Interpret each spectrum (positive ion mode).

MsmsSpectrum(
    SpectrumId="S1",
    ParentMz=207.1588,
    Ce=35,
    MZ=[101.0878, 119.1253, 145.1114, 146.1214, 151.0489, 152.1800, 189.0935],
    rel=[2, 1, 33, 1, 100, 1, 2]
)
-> Best ion formula, uncertain: C10H23O4+. This scan alone may not settle the call. Much of the strong signal is not assigned to this ion. Retention 37.1 min.

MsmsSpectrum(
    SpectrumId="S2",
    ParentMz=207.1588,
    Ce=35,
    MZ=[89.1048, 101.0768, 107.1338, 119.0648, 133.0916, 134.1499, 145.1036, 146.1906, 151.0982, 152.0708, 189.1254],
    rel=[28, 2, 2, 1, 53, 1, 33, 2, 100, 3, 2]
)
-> Best ion formula, uncertain: C10H23O4+. This scan alone may not settle the call. Much of the strong signal is not assigned to this ion. Retention 37.0 min.

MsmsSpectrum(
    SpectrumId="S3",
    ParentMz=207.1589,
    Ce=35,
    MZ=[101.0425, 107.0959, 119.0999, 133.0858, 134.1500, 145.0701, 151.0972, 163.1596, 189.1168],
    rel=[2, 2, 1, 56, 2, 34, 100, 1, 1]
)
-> Likely formula C10H22O4 ([M+H]+, ion C10H23O4+). Estimated probability 0.75. Retention 36.9 min.
Possible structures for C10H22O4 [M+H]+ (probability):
0.13 Triethylene glycol monobutyl ether, CCCCOCCOCCOCCO
0.87 other
Annotated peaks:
133.0858 = C6H13O3+ loss of C4H10O
151.0972 = C6H15O4+ loss of C4H8

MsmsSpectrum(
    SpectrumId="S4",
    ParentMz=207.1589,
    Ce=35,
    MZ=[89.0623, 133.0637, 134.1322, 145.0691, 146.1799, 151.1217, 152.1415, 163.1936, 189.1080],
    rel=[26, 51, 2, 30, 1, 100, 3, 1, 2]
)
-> Best ion formula, uncertain: C10H23O4+. This scan alone may not settle the call. Much of the strong signal is not assigned to this ion. Retention 36.8 min.

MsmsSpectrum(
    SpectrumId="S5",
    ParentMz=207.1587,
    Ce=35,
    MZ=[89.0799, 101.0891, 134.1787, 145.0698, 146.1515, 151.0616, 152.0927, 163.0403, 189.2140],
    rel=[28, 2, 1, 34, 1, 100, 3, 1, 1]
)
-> Best ion formula, uncertain: C10H23O4+. This scan alone may not settle the call. Much of the strong signal is not assigned to this ion. Retention 37.0 min.

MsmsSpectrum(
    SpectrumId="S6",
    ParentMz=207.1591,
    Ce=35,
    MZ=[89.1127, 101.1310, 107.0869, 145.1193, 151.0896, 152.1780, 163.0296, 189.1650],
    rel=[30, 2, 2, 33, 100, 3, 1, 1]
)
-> Best ion formula, uncertain: C10H23O4+. This scan alone may not settle the call. Much of the strong signal is not assigned to this ion. Retention 35.2 min.

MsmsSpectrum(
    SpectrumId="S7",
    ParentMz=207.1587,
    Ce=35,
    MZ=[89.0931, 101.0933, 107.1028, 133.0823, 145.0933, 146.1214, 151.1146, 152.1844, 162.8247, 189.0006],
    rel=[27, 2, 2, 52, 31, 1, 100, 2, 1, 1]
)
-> Best ion formula, uncertain: C10H23O4+. This scan alone may not settle the call. Much of the strong signal is not assigned to this ion. Retention 37.0 min.

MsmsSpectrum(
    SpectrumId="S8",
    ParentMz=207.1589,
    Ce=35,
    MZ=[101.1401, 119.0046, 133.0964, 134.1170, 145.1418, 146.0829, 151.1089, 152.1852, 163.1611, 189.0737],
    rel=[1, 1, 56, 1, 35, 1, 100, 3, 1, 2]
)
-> Best ion formula, uncertain: C10H23O4+. This scan alone may not settle the call. Much of the strong signal is not assigned to this ion. Retention 38.7 min.

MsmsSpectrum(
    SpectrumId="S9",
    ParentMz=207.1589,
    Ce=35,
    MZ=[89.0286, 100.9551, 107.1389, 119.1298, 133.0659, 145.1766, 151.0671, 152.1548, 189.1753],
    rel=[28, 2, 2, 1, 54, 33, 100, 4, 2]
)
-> Best ion formula, uncertain: C10H23O4+. This scan alone may not settle the call. Much of the strong signal is not assigned to this ion. Retention 36.7 min.

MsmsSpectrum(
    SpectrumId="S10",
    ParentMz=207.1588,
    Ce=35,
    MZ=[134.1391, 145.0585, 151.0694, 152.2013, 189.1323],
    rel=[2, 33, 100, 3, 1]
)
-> Best ion formula, uncertain: C10H23O4+. This scan alone may not settle the call. Much of the strong signal is not assigned to this ion. Retention 36.8 min.

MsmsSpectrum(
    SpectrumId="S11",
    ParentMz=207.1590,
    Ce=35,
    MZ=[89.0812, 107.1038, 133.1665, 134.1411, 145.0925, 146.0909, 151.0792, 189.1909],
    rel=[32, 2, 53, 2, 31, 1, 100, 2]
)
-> Best ion formula, uncertain: C10H23O4+. This scan alone may not settle the call. Much of the strong signal is not assigned to this ion. Retention 36.8 min.

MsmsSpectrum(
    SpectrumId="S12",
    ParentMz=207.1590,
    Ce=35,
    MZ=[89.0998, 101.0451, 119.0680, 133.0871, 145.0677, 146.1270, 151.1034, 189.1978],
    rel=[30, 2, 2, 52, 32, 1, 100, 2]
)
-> Best ion formula, uncertain: C10H23O4+. This scan alone may not settle the call. Much of the strong signal is not assigned to this ion. Retention 36.8 min.

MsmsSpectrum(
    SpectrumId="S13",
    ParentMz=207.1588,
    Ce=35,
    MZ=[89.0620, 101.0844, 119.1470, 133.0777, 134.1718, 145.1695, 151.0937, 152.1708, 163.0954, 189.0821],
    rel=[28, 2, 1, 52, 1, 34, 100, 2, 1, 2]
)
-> Best ion formula, uncertain: C10H23O4+. This scan alone may not settle the call. Much of the strong signal is not assigned to this ion. Retention 36.9 min.

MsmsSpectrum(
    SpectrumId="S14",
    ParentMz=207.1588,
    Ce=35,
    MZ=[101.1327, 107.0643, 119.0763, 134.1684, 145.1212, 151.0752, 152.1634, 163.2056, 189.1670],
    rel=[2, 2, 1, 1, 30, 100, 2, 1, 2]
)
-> Best ion formula, uncertain: C10H23O4+. This scan alone may not settle the call. Much of the strong signal is not assigned to this ion. Retention 36.8 min.

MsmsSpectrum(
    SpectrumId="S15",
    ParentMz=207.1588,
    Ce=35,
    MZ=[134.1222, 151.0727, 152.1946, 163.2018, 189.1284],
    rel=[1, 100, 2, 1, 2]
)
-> Best ion formula, uncertain: C10H23O4+. This scan alone may not settle the call. Much of the strong signal is not assigned to this ion. Retention 38.7 min.

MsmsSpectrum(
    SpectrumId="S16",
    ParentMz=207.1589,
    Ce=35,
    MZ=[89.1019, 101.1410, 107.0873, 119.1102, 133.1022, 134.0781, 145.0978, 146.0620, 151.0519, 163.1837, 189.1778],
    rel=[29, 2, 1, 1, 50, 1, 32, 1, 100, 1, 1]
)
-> Best ion formula, uncertain: C10H23O4+. This scan alone may not settle the call. Much of the strong signal is not assigned to this ion. Retention 36.7 min.

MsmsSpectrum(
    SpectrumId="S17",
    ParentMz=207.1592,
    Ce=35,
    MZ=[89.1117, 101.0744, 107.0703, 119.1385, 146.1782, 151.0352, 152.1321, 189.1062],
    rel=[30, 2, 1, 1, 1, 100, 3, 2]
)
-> Best ion formula, uncertain: C10H23O4+. This scan alone may not settle the call. Much of the strong signal is not assigned to this ion. Retention 38.7 min.

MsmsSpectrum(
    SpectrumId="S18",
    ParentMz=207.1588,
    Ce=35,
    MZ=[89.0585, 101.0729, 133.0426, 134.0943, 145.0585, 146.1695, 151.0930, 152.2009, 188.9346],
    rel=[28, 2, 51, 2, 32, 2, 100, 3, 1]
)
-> Best ion formula, uncertain: C10H23O4+. This scan alone may not settle the call. Much of the strong signal is not assigned to this ion. Retention 38.7 min.

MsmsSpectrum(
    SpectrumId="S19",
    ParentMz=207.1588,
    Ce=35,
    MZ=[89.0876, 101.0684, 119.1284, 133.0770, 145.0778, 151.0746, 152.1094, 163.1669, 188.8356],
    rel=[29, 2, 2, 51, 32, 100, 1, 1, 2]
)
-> Best ion formula, uncertain: C10H23O4+. This scan alone may not settle the call. Much of the strong signal is not assigned to this ion. Retention 36.7 min.

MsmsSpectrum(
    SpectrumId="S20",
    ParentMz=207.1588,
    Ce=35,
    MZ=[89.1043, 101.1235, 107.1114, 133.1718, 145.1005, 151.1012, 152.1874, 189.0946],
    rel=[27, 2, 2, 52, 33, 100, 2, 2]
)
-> Best ion formula, uncertain: C10H23O4+. This scan alone may not settle the call. Much of the strong signal is not assigned to this ion. Retention 37.0 min.

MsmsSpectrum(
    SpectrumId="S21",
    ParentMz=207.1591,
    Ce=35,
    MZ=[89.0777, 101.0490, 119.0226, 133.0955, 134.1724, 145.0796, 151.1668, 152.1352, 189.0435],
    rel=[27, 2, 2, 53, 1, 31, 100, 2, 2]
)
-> Best ion formula, uncertain: C10H23O4+. This scan alone may not settle the call. Much of the strong signal is not assigned to this ion. Retention 36.9 min.

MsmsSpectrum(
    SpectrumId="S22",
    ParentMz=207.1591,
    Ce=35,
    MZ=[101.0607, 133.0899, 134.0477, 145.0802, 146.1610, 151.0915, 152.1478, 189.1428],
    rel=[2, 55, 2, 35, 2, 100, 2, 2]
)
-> Best ion formula, uncertain: C10H23O4+. This scan alone may not settle the call. Much of the strong signal is not assigned to this ion. Retention 37.0 min.

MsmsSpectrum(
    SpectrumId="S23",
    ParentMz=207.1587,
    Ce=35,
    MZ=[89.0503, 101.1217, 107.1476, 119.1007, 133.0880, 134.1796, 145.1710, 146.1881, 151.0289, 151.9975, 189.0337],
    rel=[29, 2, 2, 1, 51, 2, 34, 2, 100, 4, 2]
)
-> Best ion formula, uncertain: C10H23O4+. This scan alone may not settle the call. Much of the strong signal is not assigned to this ion. Retention 36.7 min.

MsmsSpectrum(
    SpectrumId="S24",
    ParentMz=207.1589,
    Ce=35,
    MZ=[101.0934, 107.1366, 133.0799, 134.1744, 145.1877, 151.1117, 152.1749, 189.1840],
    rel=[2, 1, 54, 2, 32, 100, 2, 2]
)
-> Best ion formula, uncertain: C10H23O4+. This scan alone may not settle the call. Retention 38.8 min.

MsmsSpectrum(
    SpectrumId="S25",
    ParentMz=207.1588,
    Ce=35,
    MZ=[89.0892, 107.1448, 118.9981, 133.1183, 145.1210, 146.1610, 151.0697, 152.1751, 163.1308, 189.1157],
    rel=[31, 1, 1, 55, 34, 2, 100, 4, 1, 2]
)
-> Best ion formula, uncertain: C10H23O4+. This scan alone may not settle the call. Much of the strong signal is not assigned to this ion. Retention 35.2 min.

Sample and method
Acquired on: LTQ-FT (Thermo Fisher Scientific)
Sample: a blank or control run
Study: Lotus japonicus flower metabolite analysis
Accession: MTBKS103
